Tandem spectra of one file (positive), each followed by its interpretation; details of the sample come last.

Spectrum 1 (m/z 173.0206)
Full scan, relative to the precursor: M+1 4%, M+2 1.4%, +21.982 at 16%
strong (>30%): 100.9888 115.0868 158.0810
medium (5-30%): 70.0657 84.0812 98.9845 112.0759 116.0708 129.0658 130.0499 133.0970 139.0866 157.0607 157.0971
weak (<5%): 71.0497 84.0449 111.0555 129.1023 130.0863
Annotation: Unknown. It comes off at 11.3 min. Collision energy 30.

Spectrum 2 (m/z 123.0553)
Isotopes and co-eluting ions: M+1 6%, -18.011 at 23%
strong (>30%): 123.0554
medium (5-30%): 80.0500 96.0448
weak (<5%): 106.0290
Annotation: Mass differences fit HCN to 96.0448, HNCO to 80.0500. Likely Nicotinamide, NC(=O)c1cccnc1 (C6H6N2O, [M+H]+). Class: Pyridines and derivatives. Estimated probability 0.73. It comes off at 11.2 min. Collision energy 30.
Chance of each structure for C6H6N2O [M+H]+: Nicotinamide, NC(=O)c1cccnc1 (0.73) | something else (0.27)

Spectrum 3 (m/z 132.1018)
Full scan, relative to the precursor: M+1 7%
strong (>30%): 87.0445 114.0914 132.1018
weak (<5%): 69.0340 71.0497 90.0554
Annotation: Mass differences fit H2O to 114.0914, C2H7N to 87.0445. [M+H]+ of C6H13NO2; a weak lead is 4-(dimethylamino)butanoic acid, CN(C)CCCC(=O)O or something close to it. Estimated probability 0.50. It comes off at 11.3 min. Collision energy 30.
Chance of each structure for C6H13NO2 [M+H]+: 4-(dimethylamino)butanoic acid, CN(C)CCCC(=O)O (0.50) | something else (0.50)

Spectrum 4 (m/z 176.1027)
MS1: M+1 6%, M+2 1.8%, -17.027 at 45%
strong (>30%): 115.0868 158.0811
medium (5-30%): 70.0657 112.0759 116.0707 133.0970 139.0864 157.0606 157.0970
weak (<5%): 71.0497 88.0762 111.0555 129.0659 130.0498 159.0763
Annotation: C6H14N3O3+; most likely C6H13N3O3 as [M+H]+. No structure assigned. Class: Carboxylic acids and derivatives. Estimated probability 0.81. It comes off at 11.2 min. Collision energy 30.
Chance of each structure for C6H13N3O3 [M+H]+: 5-amino-2-(carbamoylamino)pentanoic acid, NCCCC(NC(N)=O)C(=O)O (0.21) | Citrulline, NC(=O)NCCCC(N)C(=O)O (0.11) | something else (0.68)

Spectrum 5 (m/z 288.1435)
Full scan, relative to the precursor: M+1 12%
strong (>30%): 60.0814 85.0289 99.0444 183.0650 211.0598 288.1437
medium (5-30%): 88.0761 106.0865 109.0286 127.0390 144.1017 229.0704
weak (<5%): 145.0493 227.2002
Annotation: Mass differences fit C3H9N to 229.0704. A weak lead: CAR 6:2;O2, C13H21NO6, [M+H]+. Estimated probability 0.67. It comes off at 11.2 min. Collision energy 30.

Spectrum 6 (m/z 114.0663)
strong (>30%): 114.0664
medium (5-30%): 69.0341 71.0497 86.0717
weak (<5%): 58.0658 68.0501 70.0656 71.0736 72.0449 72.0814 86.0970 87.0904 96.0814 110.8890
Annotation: Mass differences fit CO to 86.0717. C4H8N3O+; most likely C4H7N3O as [M+H]+. No structure assigned. It comes off at 11.3 min. Collision energy 30.

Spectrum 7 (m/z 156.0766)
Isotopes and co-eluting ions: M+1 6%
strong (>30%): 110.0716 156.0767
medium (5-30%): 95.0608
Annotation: Mass differences fit CH2O2 to 110.0716. [M+H]+ of C6H9N3O2; a weak lead is histidine, NC(Cc1c[nH]cn1)C(=O)O or something close to it. Class: Carboxylic acids and derivatives. Estimated probability 0.56. It comes off at 11.4 min. Collision energy 30.
Chance of each structure for C6H9N3O2 [M+H]+: histidine, NC(Cc1c[nH]cn1)C(=O)O (0.47) | something else (0.53)

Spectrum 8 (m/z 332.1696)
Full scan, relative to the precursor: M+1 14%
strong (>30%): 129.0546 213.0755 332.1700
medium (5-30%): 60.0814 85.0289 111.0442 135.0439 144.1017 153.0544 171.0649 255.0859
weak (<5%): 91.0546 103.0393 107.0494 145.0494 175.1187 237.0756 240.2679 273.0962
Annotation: Likely the lipid CAR 8:2;O3 (C15H25NO7, [M+H]+). Estimated probability 0.75. It comes off at 11.3 min. Collision energy 30.

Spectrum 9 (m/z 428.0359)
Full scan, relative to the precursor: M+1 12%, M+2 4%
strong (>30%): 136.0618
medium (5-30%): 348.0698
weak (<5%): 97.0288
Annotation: Tentatively Adenosine 5'-diphosphate, Nc1ncnc2c1ncn2C1OC(COP(=O)(O)OP(=O)(O)O)C(O)C1O (C10H15N5O10P2, [M+H]+). Estimated probability 0.69. It comes off at 11.4 min. Collision energy 30.
Chance of each structure for C10H15N5O10P2 [M+H]+: Adenosine 5'-diphosphate, Nc1ncnc2c1ncn2C1OC(COP(=O)(O)OP(=O)(O)O)C(O)C1O (0.69) | Adenosine 3',5'-diphosphate, Nc1ncnc2c1ncn2C1OC(COP(=O)(O)O)C(OP(=O)(O)O)C1O (0.05) | something else (0.26)

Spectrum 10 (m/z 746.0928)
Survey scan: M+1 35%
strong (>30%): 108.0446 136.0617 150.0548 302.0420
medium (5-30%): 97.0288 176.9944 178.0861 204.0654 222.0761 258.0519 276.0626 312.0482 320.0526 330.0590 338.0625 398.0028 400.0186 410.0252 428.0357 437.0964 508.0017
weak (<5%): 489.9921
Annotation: Small ions: 150.0548 C8H8NO2+, 136.0617 C5H6N5+, 108.0446 C6H6NO+. Commonly read as 136.0617 (protonated adenine), though other structures fit. It comes off at 11.3 min. Collision energy 30.

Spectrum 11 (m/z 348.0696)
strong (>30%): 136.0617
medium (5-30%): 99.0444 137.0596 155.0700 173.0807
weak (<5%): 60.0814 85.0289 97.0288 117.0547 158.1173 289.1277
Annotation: Likely adenosine 5'-monophosphate, Nc1ncnc2c1ncn2C1OC(COP(=O)(O)O)C(O)C1O (C10H14N5O7P, [M+H]+). Estimated probability 0.75. The spectrum may be mixed. It comes off at 11.4 min. Collision energy 30.
Chance of each structure for C10H14N5O7P [M+H]+: adenosine 5'-monophosphate, Nc1ncnc2c1ncn2C1OC(COP(=O)(O)O)C(O)C1O (0.75) | 2'-Adenylic acid, Nc1ncnc2c1ncn2C1OC(CO)C(O)C1OP(=O)(O)O (0.05) | 3'-AMP, Nc1ncnc2c1ncn2C1OC(CO)C(OP(=O)(O)O)C1O (0.04) | 7-(5-O-phosphono-ribofuranosyl)-7H-purin-2-amine, N=c1nc2ncn(C3OC(COP(=O)(O)O)C(O)C3O)c2c[nH]1 (0.03) | something else (0.13)

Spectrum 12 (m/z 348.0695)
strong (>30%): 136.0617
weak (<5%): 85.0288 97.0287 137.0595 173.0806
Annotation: Likely adenosine 5'-monophosphate, Nc1ncnc2c1ncn2C1OC(COP(=O)(O)O)C(O)C1O (C10H14N5O7P, [M+H]+). Estimated probability 0.78. It comes off at 11.3 min. Collision energy 30.
Chance of each structure for C10H14N5O7P [M+H]+: adenosine 5'-monophosphate, Nc1ncnc2c1ncn2C1OC(COP(=O)(O)O)C(O)C1O (0.78) | 2'-Adenylic acid, Nc1ncnc2c1ncn2C1OC(CO)C(O)C1OP(=O)(O)O (0.05) | 3'-AMP, Nc1ncnc2c1ncn2C1OC(CO)C(OP(=O)(O)O)C1O (0.04) | 7-(5-O-phosphono-ribofuranosyl)-7H-purin-2-amine, N=c1nc2ncn(C3OC(COP(=O)(O)O)C(O)C3O)c2c[nH]1 (0.03) | something else (0.10)

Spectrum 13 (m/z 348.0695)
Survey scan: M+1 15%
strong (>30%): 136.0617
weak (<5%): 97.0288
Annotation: [M+H]+ of C10H14N5O7P; a weak lead is adenosine 5'-monophosphate, Nc1ncnc2c1ncn2C1OC(COP(=O)(O)O)C(O)C1O or something close to it. Estimated probability 0.62. It comes off at 11.2 min. Collision energy 30.
Chance of each structure for C10H14N5O7P [M+H]+: adenosine 5'-monophosphate, Nc1ncnc2c1ncn2C1OC(COP(=O)(O)O)C(O)C1O (0.44) | 2'-Adenylic acid, Nc1ncnc2c1ncn2C1OC(CO)C(O)C1OP(=O)(O)O (0.07) | 3'-AMP, Nc1ncnc2c1ncn2C1OC(CO)C(OP(=O)(O)O)C1O (0.05) | Alpha-adenosine monophosphate, Nc1ncnc2ncn(C3OC(COP(=O)(O)O)C(O)C3O)c12 (0.04) | N=c1ncn(C2OC(COP(=O)(O)O)C(O)C2O)c2nc[nH]c12 (0.03) | something else (0.37)

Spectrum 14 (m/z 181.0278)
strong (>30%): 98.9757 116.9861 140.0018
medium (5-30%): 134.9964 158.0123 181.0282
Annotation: Reads as calcium adduct ion (CaC6H9N2O2+). Estimated probability 0.89. It comes off at 11.3 min. Collision energy 30.

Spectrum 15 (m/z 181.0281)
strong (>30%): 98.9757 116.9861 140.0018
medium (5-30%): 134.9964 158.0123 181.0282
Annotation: Reads as calcium adduct ion (CaC6H9N2O2+). Estimated probability 0.89. It comes off at 11.2 min. Collision energy 30.

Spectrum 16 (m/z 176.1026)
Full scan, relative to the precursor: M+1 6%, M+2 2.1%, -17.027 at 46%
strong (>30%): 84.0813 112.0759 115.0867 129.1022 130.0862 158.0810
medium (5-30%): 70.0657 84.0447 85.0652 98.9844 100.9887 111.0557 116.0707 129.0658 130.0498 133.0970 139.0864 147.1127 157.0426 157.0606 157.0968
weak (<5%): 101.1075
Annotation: C6H14N3O3+; most likely C6H13N3O3 as [M+H]+. No structure assigned. It comes off at 11.3 min. Collision energy 30.

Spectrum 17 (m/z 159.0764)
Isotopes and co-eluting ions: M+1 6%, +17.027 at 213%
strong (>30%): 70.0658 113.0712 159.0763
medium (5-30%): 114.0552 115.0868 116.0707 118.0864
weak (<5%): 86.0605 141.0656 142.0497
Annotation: Mass differences fit CO2 to 115.0868, CH3NO to 114.0552, CH2O2 to 113.0712. C6H11N2O3+; most likely C6H10N2O3 as [M+H]+. No structure assigned. Class: Carboxylic acids and derivatives. Estimated probability 0.86. It comes off at 11.2 min. Collision energy 30.
Chance of each structure for C6H10N2O3 [M+H]+: NC(CCCN=C=O)C(=O)O (in silico) (0.09) | 2-oxo-1,3-diazepane-4-carboxylic acid, O=C1NCCCC(C(=O)O)N1 (0.07) | something else (0.84)

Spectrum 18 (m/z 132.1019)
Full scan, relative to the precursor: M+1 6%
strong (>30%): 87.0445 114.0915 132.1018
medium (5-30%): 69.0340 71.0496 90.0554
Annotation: Mass differences fit H2O to 114.0915, C3H6 to 90.0554, C2H7N to 87.0445. [M+H]+ of C6H13NO2; a weak lead is 4-(dimethylamino)butanoic acid, CN(C)CCCC(=O)O or something close to it. Estimated probability 0.50. It comes off at 11.3 min. Collision energy 30.
Chance of each structure for C6H13NO2 [M+H]+: 4-(dimethylamino)butanoic acid, CN(C)CCCC(=O)O (0.50) | something else (0.50)

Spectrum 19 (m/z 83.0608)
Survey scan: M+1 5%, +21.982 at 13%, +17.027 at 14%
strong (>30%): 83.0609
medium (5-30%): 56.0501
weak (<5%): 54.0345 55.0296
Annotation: Mass differences fit HCN to 56.0501, C2H4 to 55.0296. Best ion formula, uncertain: C4H7N2+. Class: Azoles. Estimated probability 0.83. It comes off at 11.3 min. Collision energy 30.
Chance of each structure for C4H6N2 [M+H]+: Fomepizole, Cc1cn[nH]c1 (0.32) | 4-methylimidazole, Cc1cnc[nH]1 (0.12) | 1-Methylimidazole, Cn1ccnc1 (0.04) | 2-Methylimidazole, Cc1ncc[nH]1 (0.04) | something else (0.48)

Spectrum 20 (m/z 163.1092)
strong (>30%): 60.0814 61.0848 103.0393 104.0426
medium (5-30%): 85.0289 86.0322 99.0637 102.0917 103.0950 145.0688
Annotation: Small ions: 103.0393 C4H7O3+, 102.0917 C5H12NO+. The spectrum may be mixed. It comes off at 11.2 min. Collision energy 30.

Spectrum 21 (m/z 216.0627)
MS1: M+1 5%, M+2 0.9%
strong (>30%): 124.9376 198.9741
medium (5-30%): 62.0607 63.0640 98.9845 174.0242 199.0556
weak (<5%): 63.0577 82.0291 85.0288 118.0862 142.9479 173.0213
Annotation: Ion formula C5H15NO6P+; adduct and structure open. Some main peaks are unassigned, so the spectrum may be mixed. It comes off at 11.3 min. Collision energy 30.

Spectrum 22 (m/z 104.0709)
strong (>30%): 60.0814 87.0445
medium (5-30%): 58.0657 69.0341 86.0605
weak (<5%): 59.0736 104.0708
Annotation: Mass differences fit NH3 to 87.0445, CO2 to 60.0814. C4H10NO2+; most likely C4H9NO2 as [M+H]+. No structure assigned. Estimated probability 0.70. The spectrum may be mixed. It comes off at 11.3 min. Collision energy 30.

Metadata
Species: Mus musculus
Instrument: Thermo Q Exactive HF-X Orbitrap
Sample metadata: extract: acetonitrile/methanol/water 4/4/2; genotype: hepatic Pptc7 knockout; material: Liver; method: HILIC positive mode; treatment: fasting 18 h
Project: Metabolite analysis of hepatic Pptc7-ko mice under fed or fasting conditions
